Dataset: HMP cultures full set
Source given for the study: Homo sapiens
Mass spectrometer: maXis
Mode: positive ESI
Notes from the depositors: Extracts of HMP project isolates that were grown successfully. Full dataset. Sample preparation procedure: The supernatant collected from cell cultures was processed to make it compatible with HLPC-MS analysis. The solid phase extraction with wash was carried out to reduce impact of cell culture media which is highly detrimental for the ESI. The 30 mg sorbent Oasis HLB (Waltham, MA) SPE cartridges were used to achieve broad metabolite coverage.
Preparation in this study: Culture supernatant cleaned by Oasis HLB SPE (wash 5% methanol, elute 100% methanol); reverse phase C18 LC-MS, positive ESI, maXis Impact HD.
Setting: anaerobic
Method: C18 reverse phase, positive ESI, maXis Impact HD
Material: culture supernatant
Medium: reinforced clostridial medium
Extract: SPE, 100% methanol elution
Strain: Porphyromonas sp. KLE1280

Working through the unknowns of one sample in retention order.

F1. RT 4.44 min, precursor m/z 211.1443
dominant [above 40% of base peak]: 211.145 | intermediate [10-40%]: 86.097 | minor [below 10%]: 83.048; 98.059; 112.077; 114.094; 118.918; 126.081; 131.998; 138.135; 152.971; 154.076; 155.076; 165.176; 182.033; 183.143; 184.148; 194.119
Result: Tentatively Cyclo(proline-leucine), CC(C)CC1NC(=O)C2CCCN2C1=O or a related isomer (C11H18N2O2, [M+H]+).

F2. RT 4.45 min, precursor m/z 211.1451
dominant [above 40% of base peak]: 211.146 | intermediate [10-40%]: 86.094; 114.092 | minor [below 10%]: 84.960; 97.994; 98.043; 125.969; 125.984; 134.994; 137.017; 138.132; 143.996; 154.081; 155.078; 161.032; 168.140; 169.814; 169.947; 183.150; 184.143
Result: Neutral losses: CO to 183.150. Small ions: 114.092 C6H12NO+.

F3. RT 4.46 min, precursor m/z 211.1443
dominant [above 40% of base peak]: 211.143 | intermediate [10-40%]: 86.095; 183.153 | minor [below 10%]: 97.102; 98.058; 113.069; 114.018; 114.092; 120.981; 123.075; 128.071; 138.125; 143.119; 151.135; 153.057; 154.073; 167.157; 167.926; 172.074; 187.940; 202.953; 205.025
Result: Composition C11H19N2O2+; not identified further.

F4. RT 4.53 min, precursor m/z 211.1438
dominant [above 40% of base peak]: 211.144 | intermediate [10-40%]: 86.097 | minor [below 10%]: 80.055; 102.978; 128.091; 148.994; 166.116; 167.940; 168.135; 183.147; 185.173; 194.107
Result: C11H19N2O2+; most likely C11H18N2O2 as [M+H]+. No structure assigned.

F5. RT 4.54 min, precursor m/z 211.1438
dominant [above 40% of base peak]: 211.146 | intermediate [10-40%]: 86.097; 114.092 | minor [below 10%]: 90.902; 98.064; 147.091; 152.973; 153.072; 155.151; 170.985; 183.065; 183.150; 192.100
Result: Neutral losses: CO to 183.150. Small ions: 114.092 C6H12NO+, 86.097 C5H12N+. Possible markers: 86.097 (leucine or isoleucine immonium). Ranked ion formulas (unconfirmed): C11H19N2O2+, score 0.32.

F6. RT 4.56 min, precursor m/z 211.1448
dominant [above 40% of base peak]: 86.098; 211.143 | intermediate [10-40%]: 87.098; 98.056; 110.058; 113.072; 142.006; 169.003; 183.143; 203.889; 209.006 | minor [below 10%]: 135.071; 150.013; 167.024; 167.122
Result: Composition C11H19N2O2+; not identified further. This scan alone may not settle the call. Some main peaks are unassigned, so the spectrum may be mixed.

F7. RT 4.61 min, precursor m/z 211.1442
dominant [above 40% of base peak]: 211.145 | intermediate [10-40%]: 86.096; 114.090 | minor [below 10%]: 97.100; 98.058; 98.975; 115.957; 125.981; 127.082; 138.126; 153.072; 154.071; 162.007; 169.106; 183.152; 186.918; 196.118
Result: Tentatively Cyclo(proline-leucine), CC(C)CC1NC(=O)C2CCCN2C1=O or a related isomer (C11H18N2O2, [M+H]+).

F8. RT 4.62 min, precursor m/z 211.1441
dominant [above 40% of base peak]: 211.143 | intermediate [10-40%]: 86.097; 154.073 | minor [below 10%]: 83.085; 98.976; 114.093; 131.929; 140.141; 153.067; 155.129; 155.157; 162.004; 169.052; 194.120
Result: C11H19N2O2+; most likely C11H18N2O2 as [M+H]+. No structure assigned.

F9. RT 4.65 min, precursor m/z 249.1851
dominant [above 40% of base peak]: 249.186 [C16H25O2+ (precursor)] | intermediate [10-40%]: 193.122 [C12H17O2+ (loss of C4H8)] | minor [below 10%]: 74.930; 137.058 [C8H9O2+]; 149.012; 151.978; 170.959; 175.087; 178.168; 192.790; 193.214; 194.128; 196.071; 207.008; 208.038; 215.019; 216.002; 217.011; 225.046; 233.151 [C15H21O2+ (loss of CH4)]
Result: C16H25O2+; most likely C16H24O2 as [M+H]+. No structure assigned.
Possible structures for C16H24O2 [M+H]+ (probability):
- 3',5'-Bis(tert-butyl)-4'-hydroxyacetophenone, CC(=O)c1cc(C(C)(C)C)c(O)c(C(C)(C)C)c1 14%
- 2-methoxy-4-(2,2,5-trimethylhex-4-en-3-yl)phenol, COc1cc(C(C=C(C)C)C(C)(C)C)ccc1O 11%
- 8-tert-butyl-2,2,5-trimethyl-3,4-dihydrochromen-6-ol, Cc1c(O)cc(C(C)(C)C)c2c1CCC(C)(C)O2 4%
- none of these 71%

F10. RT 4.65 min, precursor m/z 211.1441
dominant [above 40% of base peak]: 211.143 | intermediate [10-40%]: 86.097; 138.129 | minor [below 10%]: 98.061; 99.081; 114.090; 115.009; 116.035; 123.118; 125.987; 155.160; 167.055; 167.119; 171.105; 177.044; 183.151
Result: Tentatively Cyclo(proline-leucine), CC(C)CC1NC(=O)C2CCCN2C1=O or a related isomer (C11H18N2O2, [M+H]+).

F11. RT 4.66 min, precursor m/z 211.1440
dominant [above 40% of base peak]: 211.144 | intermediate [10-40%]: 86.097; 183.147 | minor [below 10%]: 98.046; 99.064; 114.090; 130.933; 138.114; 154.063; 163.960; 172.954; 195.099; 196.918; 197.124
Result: C11H19N2O2+; most likely C11H18N2O2 as [M+H]+. No structure assigned.

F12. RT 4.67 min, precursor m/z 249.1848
dominant [above 40% of base peak]: 249.184 [C16H25O2+ (precursor)] | intermediate [10-40%]: 193.122 [C12H17O2+ (loss of C4H8)] | minor [below 10%]: 83.086 [C6H11+]; 119.048 [C8H7O+]; 136.976; 137.062; 149.011; 175.107; 192.105; 194.126; 203.026; 203.997; 225.040; 226.087; 228.048; 233.155
Result: C16H25O2+; most likely C16H24O2 as [M+H]+. No structure assigned. This scan alone may not settle the call.

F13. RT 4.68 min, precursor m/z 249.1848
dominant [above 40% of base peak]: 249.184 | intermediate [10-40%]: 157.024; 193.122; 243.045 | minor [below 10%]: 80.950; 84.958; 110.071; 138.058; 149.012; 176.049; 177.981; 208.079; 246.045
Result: Best ion formula, uncertain: C16H25O2+.

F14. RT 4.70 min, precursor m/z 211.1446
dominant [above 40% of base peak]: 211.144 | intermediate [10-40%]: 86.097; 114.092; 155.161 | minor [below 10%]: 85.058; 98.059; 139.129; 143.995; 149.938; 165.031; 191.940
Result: C11H19N2O2+; most likely C11H18N2O2 as [M+H]+. No structure assigned.

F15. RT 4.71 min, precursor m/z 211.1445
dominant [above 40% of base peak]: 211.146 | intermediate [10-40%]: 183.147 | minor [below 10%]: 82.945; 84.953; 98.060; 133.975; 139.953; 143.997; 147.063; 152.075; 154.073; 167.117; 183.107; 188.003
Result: Ranked ion formulas (unconfirmed): C11H19N2O2+, score 0.25.

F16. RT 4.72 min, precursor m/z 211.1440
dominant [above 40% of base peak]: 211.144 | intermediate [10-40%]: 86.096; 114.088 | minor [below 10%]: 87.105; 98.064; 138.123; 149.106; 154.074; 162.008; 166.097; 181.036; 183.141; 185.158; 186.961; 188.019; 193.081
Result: C11H19N2O2+; most likely C11H18N2O2 as [M+H]+. No structure assigned.
